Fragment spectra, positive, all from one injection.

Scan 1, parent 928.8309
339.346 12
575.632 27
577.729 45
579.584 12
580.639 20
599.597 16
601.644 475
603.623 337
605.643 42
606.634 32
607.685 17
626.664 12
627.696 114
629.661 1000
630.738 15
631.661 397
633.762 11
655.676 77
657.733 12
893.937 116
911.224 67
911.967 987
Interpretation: Best ion formula, uncertain: C59H110NO6+. A better scan would help confirm this. tR 28.3 min.

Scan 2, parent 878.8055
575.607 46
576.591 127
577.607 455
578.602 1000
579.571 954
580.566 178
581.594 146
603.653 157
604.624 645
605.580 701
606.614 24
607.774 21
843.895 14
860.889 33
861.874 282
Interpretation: Composition C55H106NO6+; not identified further. What was isolated is the M+2 isotope of that ion. tR 28.3 min.

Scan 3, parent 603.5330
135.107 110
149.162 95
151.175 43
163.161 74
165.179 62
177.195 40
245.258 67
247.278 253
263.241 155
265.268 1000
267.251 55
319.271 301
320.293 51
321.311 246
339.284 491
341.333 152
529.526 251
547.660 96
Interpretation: Best ion formula, uncertain: C39H71O4+. tR 28.3 min.

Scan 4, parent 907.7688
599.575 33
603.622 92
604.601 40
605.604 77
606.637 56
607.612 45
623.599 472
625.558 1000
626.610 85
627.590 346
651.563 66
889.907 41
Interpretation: C57H104NaO6+; most likely C57H104O6 as [M+Na]+. No structure assigned. A better scan would help confirm this. tR 28.3 min.
Fragment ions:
  605.604 C44H77+
  623.599 C40H79O4+
  625.558 C42H73O3+
  627.590 C39H79O5+

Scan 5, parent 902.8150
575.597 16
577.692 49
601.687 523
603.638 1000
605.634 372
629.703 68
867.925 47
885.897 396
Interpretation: Composition C57H108NO6+; not identified further. A better scan would help confirm this. tR 28.4 min.

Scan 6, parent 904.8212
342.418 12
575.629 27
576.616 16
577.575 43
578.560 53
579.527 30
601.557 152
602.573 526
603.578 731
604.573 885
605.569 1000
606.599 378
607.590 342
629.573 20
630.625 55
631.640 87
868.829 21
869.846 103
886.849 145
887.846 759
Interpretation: Best ion formula, uncertain: C57H108NO6+. What was isolated is the M+2 isotope of that ion. tR 28.4 min.

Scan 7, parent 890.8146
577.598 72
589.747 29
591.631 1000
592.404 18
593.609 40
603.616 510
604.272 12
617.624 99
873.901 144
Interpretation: Composition C56H108NO6+; not identified further. Likely class: Glycerolipids. A better scan would help confirm this. tR 28.4 min.
Fragment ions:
  617.624 C42H81O2+

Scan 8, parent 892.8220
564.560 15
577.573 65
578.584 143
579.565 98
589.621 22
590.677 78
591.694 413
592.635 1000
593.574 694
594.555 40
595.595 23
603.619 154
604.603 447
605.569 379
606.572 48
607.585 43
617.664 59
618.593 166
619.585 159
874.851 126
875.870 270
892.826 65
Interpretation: Best ion formula, uncertain: C56H108NO6+. What was isolated is the M+2 isotope of that ion. tR 28.5 min.

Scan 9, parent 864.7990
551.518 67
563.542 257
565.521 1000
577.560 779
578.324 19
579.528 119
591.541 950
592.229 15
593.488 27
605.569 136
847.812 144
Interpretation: Composition C54H106NO6+; not identified further. A better scan would help confirm this. tR 28.6 min.

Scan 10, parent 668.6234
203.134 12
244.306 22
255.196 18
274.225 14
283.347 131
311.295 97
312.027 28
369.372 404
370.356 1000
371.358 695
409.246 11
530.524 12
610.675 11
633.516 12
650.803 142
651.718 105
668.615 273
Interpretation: Best ion formula, uncertain: C45H80NO2+. What was isolated is the M+2 isotope of that ion. tR 28.6 min.

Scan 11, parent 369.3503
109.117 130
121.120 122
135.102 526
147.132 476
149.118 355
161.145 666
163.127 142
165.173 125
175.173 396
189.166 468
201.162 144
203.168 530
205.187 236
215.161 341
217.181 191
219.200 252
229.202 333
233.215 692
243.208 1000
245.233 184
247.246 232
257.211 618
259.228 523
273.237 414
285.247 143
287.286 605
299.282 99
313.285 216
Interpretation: Composition C27H45+; not identified further. A better scan would help confirm this. Much of the strong signal is not assigned to this ion. tR 28.6 min.

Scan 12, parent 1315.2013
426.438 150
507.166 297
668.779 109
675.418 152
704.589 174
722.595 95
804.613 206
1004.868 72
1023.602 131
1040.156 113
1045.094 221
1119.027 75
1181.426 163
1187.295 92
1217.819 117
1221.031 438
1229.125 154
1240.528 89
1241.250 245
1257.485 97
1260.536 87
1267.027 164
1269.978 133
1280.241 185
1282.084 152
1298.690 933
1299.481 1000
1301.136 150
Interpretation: Best ion formula, uncertain: C90H156NO4+. This ion alone may not settle the call. Much of the strong signal is not assigned to this ion. tR 28.6 min.

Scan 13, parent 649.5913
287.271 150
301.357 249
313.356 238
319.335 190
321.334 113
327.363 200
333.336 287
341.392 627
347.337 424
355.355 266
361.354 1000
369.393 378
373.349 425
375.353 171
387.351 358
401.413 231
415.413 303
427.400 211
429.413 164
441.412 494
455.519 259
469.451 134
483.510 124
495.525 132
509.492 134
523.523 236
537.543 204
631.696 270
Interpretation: Best ion formula, uncertain: C45H77O2+. A better scan would help confirm this. tR 28.6 min.

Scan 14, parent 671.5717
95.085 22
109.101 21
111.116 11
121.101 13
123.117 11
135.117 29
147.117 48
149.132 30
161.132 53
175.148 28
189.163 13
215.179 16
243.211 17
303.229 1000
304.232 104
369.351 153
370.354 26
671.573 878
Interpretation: Tentatively the lipid CE 18:2 (C45H76O2, [M+Na]+). tR 28.7 min.
Fragment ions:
  147.117 C11H15+
  161.132 C12H17+
  303.229 C18H32NaO2+
  369.351 C27H45+
  671.573 C45H76NaO2+ precursor

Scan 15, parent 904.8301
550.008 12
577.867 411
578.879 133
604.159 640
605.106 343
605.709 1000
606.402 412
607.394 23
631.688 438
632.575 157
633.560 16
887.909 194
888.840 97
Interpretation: Best ion formula, uncertain: C57H110NO6+. Much of the strong signal is not assigned to this ion. tR 28.7 min.

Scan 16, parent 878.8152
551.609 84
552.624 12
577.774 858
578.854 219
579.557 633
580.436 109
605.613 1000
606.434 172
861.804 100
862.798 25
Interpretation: Best ion formula, uncertain: C55H108NO6+. tR 28.7 min.

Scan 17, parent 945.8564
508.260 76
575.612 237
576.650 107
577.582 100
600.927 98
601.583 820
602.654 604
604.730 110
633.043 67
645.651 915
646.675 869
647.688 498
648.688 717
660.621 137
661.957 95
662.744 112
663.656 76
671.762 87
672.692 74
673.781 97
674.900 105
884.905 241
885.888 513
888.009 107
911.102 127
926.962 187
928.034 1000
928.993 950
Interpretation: Best ion formula, uncertain: C59H113N2O6+. This ion alone may not settle the call. tR 28.8 min.

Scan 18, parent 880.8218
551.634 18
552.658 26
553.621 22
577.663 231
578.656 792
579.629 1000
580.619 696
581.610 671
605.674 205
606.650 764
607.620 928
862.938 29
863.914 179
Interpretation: Best ion formula, uncertain: C55H108NO6+. What was isolated is the M+2 isotope of that ion. tR 28.8 min.

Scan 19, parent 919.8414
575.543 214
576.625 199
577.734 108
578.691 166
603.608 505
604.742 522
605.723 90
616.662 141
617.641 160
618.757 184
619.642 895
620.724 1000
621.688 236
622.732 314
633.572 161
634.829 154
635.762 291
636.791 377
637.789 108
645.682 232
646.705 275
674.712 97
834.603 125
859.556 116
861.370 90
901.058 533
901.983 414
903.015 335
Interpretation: Best ion formula, uncertain: C57H111N2O6+. This ion alone may not settle the call. tR 28.8 min.

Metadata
Mass spectrometer: LTQ Velos ETD
Run type: pooled QC
Method: LC-MS/MS lipidomics positive mode
Project: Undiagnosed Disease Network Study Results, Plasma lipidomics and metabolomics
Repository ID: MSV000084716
